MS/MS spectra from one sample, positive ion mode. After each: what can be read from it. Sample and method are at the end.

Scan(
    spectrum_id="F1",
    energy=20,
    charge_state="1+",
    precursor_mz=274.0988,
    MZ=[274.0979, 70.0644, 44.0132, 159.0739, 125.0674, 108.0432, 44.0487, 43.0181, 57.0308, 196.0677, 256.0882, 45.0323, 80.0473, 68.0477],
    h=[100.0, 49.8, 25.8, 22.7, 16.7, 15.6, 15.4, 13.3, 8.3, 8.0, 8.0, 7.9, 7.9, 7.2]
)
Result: Precursor loses H2O to 256.0882. By mass alone: 70.0644 C4H8N+, 45.0323 C2H5O+, 44.0487 C2H6N+, 43.0181 C2H3O+. Formula candidates: C10H16N3O6+ 0.21. RT = 191 s

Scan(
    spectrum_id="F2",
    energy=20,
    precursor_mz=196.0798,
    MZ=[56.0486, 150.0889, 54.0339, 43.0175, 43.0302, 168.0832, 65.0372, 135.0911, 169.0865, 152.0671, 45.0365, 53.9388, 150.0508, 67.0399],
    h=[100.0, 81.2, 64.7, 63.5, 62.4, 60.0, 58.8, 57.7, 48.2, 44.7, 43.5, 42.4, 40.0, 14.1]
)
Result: Ion formula probably C7H10N5O2+. This scan alone may not settle the call. RT = 191 s

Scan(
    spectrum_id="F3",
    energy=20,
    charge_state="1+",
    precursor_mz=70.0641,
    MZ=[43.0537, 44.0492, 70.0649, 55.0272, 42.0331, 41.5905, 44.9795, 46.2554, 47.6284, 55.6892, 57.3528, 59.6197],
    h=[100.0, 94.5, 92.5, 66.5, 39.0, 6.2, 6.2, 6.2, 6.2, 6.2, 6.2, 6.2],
    ion=["C3H7+ (loss of HCN)", "C2H6N+ (loss of C2H2)", "C4H8N+ precursor", "", "C2H4N+ (loss of C2H4)", "", "", "", "", "", "", ""]
)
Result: Ion formula C4H8N+; adduct and structure open. Possibly formed in the source. (p = 0.98). RT = 192 s

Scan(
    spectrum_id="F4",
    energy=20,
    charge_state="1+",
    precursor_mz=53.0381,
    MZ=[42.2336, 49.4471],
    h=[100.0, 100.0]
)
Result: Ion formula C4H5+; adduct and structure open. Possibly formed in the source. RT = 192 s

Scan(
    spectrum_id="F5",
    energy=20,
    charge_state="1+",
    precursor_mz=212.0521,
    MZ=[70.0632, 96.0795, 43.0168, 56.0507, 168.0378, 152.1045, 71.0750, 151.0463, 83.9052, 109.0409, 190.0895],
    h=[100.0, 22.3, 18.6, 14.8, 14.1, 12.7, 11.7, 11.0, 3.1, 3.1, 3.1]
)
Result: Ion formula C9H10NO5+; adduct and structure open. Possibly formed in the source. RT = 192 s

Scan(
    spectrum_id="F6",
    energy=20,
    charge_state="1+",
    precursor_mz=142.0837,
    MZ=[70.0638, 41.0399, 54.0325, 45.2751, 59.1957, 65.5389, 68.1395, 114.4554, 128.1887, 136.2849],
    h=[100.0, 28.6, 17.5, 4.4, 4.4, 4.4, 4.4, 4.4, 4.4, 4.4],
    ion=["C4H8N+ (loss of C3H4O2)", "C3H5+", "C3H4N+ (loss of C4H8O2)", "", "", "", "", "", "", ""]
)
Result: Ion formula probably C7H12NO2+. This scan alone may not settle the call. (p = 0.87). RT = 192 s

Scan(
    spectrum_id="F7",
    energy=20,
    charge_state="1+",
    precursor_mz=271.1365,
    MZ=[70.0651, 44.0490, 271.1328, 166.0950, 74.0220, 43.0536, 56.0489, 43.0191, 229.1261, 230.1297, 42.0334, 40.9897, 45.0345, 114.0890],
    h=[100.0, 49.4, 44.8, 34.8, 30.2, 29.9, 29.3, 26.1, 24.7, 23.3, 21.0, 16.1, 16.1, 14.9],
    ion=["C4H8N+", "C2H6N+", "", "C8H12N3O+", "", "C3H7+", "C3H6N+", "C2H3O+", "C9H17N4O3+ (loss of C2H2O)", "", "C2H4N+", "", "C2H5O+", ""]
)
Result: Ion formula probably C11H19N4O4+. This scan alone may not settle the call. (p = 0.75). RT = 194 s

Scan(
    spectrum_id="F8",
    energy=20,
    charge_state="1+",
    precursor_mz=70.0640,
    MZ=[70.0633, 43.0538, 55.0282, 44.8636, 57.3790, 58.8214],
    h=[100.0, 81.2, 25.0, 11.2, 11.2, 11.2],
    ion=["C4H8N+ precursor", "C3H7+ (loss of HCN)", "", "", "", ""]
)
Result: Ion formula C4H8N+; adduct and structure open. Possibly formed in the source. (p = 0.98). RT = 195 s

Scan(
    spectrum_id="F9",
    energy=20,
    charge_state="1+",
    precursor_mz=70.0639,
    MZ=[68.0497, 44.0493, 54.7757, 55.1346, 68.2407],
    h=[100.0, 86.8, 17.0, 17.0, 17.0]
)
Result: Ion formula C4H8N+; adduct and structure open. This scan alone may not settle the call. RT = 195 s

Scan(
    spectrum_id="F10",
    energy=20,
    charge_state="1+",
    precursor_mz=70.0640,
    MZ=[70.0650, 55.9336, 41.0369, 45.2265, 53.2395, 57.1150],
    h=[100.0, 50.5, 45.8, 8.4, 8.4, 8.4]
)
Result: Ion formula C4H8N+; adduct and structure open. This scan alone may not settle the call. RT = 196 s

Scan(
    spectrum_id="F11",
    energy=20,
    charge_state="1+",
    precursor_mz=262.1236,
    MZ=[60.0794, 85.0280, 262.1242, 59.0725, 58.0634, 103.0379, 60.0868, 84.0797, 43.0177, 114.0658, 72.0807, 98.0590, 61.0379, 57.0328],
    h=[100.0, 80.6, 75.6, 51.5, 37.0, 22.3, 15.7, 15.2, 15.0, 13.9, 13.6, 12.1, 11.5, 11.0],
    ion=["C3H10N+", "C4H5O2+", "C11H20NO6+ precursor", "", "C3H8N+", "C4H7O3+", "", "C5H10N+", "C2H3O+", "", "C4H10N+", "C5H8NO+", "", "C3H5O+"]
)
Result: C11H20NO6+; most likely C11H19NO6 as [M+H]+. No structure assigned. This scan alone may not settle the call. (p = 0.72). RT = 196 s

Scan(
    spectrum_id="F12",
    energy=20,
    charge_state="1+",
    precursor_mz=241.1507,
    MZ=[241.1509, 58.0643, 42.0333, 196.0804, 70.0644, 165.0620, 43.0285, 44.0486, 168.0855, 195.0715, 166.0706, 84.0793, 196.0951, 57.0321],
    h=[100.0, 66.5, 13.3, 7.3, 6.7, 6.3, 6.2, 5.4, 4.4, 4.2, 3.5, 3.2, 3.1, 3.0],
    ion=["C12H21N2O3+ precursor", "C3H8N+", "C2H4N+", "", "C4H8N+", "", "", "C2H6N+", "", "", "", "C5H10N+", "C10H14NO3+ (loss of C2H7N)", "C3H5O+"]
)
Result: Ion formula probably C12H21N2O3+. This scan alone may not settle the call. (p = 0.86). RT = 196 s

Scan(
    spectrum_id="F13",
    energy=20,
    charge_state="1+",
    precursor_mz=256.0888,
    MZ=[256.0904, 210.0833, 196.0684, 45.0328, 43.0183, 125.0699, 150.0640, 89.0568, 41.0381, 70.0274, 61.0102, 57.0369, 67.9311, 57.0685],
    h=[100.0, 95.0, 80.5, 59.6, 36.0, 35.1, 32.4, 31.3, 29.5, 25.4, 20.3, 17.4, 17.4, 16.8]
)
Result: Precursor loses CH2O2 to 210.0833, C2H4O2 to 196.0684. By mass alone: 70.0274 C3H4NO+, 57.0685 C4H9+, 45.0328 C2H5O+, 43.0183 C2H3O+, 41.0381 C3H5+. RT = 196 s

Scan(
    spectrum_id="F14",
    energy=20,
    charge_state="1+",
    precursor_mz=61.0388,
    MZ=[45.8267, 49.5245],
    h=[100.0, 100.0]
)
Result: Ion formula CH5N2O+; adduct and structure open. This scan alone may not settle the call. Some main peaks are unassigned, so the spectrum may be mixed. RT = 196 s

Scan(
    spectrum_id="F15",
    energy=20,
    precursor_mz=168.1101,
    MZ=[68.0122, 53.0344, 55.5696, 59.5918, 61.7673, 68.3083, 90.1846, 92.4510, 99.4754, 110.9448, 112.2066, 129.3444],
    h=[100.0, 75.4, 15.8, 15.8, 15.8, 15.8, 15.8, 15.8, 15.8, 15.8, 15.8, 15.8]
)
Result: Ion formula probably C8H14N3O+. This scan alone may not settle the call. Some main peaks are unassigned, so the spectrum may be mixed. RT = 196 s

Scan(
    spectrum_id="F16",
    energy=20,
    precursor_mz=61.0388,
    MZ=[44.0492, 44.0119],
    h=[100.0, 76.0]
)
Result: Ion formula CH5N2O+; adduct and structure open. Some main peaks are unassigned, so the spectrum may be mixed. RT = 197 s

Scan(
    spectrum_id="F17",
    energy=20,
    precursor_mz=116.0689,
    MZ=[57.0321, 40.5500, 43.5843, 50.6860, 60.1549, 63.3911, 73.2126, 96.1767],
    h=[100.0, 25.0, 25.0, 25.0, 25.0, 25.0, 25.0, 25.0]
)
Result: Ion formula C5H10NO2+; adduct and structure open. This scan alone may not settle the call. Some main peaks are unassigned, so the spectrum may be mixed. RT = 197 s

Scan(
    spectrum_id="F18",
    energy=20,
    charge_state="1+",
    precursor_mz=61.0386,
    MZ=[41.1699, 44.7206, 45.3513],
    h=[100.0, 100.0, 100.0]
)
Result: Ion formula CH5N2O+; adduct and structure open. This scan alone may not settle the call. Some main peaks are unassigned, so the spectrum may be mixed. RT = 197 s

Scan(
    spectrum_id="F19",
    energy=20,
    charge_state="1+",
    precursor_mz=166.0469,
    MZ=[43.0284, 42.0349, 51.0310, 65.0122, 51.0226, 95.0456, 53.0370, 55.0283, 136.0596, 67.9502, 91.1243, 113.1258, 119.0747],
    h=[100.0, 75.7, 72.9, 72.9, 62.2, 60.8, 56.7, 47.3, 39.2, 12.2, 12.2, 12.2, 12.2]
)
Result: By mass alone: 55.0283 C2H3N2+, 42.0349 C2H4N+. RT = 200 s

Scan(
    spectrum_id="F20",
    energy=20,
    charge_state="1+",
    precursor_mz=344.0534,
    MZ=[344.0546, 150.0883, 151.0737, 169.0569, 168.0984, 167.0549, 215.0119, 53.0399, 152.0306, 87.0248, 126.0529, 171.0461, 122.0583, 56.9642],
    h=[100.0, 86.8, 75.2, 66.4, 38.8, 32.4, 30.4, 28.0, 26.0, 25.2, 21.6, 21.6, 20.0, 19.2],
    ion=["C11H15NNaO10+ precursor", "C7H13NNaO+", "", "", "", "C5H11O6+", "", "C4H5+", "C5H7NNaO3+", "", "", "", "", ""]
)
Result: C11H15NNaO10+; most likely C11H15NO10 as [M+Na]+. No structure assigned. This ion alone may not settle the call. (p = 0.87). RT = 200 s

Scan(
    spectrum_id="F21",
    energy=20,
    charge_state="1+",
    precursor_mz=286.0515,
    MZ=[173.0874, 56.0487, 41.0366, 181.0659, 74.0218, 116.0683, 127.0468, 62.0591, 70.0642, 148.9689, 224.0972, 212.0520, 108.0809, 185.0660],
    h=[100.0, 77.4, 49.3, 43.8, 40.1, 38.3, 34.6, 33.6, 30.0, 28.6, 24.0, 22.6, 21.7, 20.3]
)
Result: Precursor loses C2H2O3 to 212.0520. By mass alone: 116.0683 C5H10NO2+, 108.0809 C7H10N+, 74.0218 C2H4NO2+, 70.0642 C4H8N+, 62.0591 C2H8NO+, 56.0487 C3H6N+, 41.0366 C3H5+. RT = 200 s

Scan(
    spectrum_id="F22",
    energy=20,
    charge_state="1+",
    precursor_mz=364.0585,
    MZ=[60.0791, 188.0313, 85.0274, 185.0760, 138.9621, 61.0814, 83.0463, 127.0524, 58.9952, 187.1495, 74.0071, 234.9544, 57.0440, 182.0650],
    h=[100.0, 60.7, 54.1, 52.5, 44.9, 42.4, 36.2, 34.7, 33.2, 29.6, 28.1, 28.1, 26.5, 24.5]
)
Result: By mass alone: 60.0791 C3H10N+, 57.0440 C2H5N2+. RT = 201 s

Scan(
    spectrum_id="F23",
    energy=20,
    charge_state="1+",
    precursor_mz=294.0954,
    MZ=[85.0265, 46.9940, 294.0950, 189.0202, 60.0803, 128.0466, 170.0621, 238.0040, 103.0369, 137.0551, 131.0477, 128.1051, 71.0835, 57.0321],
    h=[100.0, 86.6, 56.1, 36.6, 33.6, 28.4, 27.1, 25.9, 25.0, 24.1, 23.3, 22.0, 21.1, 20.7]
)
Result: By mass alone: 103.0369 C4H7O3+, 71.0835 C5H11+, 60.0803 C3H10N+, 57.0321 C3H5O+. RT = 202 s

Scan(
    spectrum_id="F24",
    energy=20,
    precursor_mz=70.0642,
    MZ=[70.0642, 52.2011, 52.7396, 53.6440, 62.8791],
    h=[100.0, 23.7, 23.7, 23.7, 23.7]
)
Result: Ion formula C4H8N+; adduct and structure open. This scan alone may not settle the call. RT = 203 s

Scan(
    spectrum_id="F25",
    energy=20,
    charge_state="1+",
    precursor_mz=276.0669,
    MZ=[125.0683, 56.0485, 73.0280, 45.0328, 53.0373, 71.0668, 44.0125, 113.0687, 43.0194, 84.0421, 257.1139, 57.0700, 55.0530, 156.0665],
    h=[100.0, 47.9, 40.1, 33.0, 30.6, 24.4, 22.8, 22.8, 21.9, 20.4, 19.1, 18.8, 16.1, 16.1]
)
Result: By mass alone: 73.0280 C3H5O2+, 57.0700 C4H9+, 56.0485 C3H6N+, 55.0530 C4H7+, 45.0328 C2H5O+, 43.0194 C2H3O+. RT = 203 s

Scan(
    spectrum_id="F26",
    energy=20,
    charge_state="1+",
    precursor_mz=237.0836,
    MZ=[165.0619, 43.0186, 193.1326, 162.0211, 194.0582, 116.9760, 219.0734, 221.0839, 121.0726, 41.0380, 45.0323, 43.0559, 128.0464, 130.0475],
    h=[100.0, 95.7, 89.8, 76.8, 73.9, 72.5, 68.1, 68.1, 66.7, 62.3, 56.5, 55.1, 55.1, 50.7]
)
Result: Precursor loses H2O to 219.0734. By mass alone: 45.0323 C2H5O+, 43.0559 C3H7+, 43.0186 C2H3O+, 41.0380 C3H5+. RT = 203 s

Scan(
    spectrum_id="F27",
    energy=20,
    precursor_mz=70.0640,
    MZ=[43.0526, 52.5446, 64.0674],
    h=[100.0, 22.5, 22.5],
    ion=["C3H7+ (loss of HCN)", "", ""]
)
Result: Ion formula C4H8N+; adduct and structure open. Possibly formed in the source. (p = 0.98). RT = 204 s

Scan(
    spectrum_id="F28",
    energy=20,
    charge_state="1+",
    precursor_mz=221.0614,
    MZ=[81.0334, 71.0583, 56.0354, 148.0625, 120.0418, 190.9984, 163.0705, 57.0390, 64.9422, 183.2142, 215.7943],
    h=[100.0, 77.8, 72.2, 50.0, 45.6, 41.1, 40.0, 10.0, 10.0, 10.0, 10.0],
    ion=["C5H5O+", "C3H7N2+", "", "", "C5H7NNaO+", "", "", "", "", "", ""]
)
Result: C7H10N4NaO3+; most likely C7H10N4O3 as [M+Na]+. No structure assigned. This ion alone may not settle the call. (p = 0.79). RT = 204 s

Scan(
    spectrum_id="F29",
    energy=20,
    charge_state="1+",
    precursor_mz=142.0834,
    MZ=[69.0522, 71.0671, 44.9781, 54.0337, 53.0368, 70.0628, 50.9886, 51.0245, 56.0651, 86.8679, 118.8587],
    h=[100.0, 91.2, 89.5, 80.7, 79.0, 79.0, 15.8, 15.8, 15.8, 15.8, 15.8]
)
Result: Not annotated. RT = 205 s

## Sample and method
Organism or sample type: Homo sapiens
Instrument: Bruker TIMS tof MS
Material: urine
Extract: untreated raw urine
Run details: chromatography: Reversed phase; Bruker Intensity Solo 1.8 C18-2 (2.1 × 100 mm 1.8 μm 90 Å); sample source: Urine; factor: Metabolite peak Area
Title: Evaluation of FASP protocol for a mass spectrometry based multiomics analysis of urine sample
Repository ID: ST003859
